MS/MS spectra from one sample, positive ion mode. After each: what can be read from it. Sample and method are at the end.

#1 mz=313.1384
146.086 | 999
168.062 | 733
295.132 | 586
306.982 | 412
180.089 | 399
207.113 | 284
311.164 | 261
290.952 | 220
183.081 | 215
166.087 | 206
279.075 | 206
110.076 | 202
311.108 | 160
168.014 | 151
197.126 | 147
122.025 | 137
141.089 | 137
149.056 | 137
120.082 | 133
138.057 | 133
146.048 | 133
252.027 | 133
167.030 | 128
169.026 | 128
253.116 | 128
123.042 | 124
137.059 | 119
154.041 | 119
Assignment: Losses from the precursor: C2H4O2 to 253.116. Formula: undetermined. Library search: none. Elutes at 48 s.

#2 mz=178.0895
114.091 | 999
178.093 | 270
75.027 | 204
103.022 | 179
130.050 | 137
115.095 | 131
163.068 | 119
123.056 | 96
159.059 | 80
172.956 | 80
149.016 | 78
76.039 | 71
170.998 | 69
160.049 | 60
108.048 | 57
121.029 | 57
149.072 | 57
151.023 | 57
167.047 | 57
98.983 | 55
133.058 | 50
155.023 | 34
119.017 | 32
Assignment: Best ion formula, uncertain: C7H16NO2S+. (p = 0.66). Elutes at 50 s.
Peak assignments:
114.091 C6H12NO+ loss of CH4OS
108.048 C3H10NOS+ loss of C4H6O
103.022 C4H7OS+ loss of C3H9NO
76.039 C2H6NO2+
75.027 C3H7S+

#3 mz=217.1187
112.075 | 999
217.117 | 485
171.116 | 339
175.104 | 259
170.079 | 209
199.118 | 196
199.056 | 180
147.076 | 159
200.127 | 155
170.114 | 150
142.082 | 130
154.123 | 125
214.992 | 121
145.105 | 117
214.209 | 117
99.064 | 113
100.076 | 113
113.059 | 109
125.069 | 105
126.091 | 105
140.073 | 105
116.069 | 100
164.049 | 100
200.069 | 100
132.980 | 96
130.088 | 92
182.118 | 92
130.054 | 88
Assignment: Likely formula C9H16N2O4 ([M+H]+, ion C9H17N2O4+). Elutes at 46 s.

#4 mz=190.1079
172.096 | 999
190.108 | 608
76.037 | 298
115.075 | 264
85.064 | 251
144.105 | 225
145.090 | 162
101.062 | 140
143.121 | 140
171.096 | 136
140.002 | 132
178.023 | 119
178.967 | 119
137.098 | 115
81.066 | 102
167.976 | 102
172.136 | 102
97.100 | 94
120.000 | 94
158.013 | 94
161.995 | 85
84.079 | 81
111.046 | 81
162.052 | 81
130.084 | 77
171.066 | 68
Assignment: Composition C8H16NO4+; not identified further. Elutes at 47 s.

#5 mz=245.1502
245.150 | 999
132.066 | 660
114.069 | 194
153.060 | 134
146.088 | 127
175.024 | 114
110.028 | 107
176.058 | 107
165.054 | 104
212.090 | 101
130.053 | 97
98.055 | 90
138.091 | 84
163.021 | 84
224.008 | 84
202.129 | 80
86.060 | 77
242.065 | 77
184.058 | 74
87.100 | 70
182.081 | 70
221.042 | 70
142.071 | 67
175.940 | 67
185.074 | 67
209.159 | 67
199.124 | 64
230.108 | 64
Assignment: Best ion formula, uncertain: C11H21N2O4+. Elutes at 45 s.

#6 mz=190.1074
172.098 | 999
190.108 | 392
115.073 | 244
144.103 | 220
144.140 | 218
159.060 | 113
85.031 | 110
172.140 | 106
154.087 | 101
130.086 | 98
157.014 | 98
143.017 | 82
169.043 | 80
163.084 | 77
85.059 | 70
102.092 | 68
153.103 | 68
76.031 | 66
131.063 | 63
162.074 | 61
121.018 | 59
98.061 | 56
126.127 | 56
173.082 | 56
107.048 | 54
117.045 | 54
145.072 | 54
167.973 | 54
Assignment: Composition C8H16NO4+; not identified further. Elutes at 45 s.

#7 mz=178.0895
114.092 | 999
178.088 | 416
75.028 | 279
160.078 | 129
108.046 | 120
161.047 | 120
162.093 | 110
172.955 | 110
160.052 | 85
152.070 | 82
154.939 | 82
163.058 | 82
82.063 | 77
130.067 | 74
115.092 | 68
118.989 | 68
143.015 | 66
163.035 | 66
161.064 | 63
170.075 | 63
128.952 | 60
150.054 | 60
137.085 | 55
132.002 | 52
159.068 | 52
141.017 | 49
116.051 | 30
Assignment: Likely formula C7H15NO2S ([M+H]+, ion C7H16NO2S+). (p = 0.81). Elutes at 48 s.
Peak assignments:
178.088 precursor
161.064 C7H13O2S+ loss of NH3
160.078 C7H14NOS+ loss of H2O
130.067 C6H12NS+ loss of CH4O2
114.092 C6H12NO+ loss of CH4OS
75.028 C3H7S+

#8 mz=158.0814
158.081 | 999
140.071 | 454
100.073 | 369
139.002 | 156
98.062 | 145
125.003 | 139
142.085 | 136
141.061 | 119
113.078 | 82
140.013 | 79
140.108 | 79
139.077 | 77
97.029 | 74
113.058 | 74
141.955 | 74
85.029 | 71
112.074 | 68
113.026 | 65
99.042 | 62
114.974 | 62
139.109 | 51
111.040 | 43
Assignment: Composition C7H12NO3+; not identified further. Elutes at 47 s.

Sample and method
Organism: Mus musculus
Acquired on: Bruker impact HD (Q-TOF)
Preparation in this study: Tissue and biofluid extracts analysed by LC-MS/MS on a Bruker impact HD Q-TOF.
Study design: Metabolomics of maternal and fetal tissues and biofluids in a mouse maternal immune stimulation (MIA) model at embryonic day 17.5. Dams were injected with saline or poly(I:C), and many organs were sampled to study the fetomaternal metabolome and the microbiome's role.
Material: urine
Time: embryonic day 17.5
Treatment: poly(I:C) (maternal immune stimulation)
Data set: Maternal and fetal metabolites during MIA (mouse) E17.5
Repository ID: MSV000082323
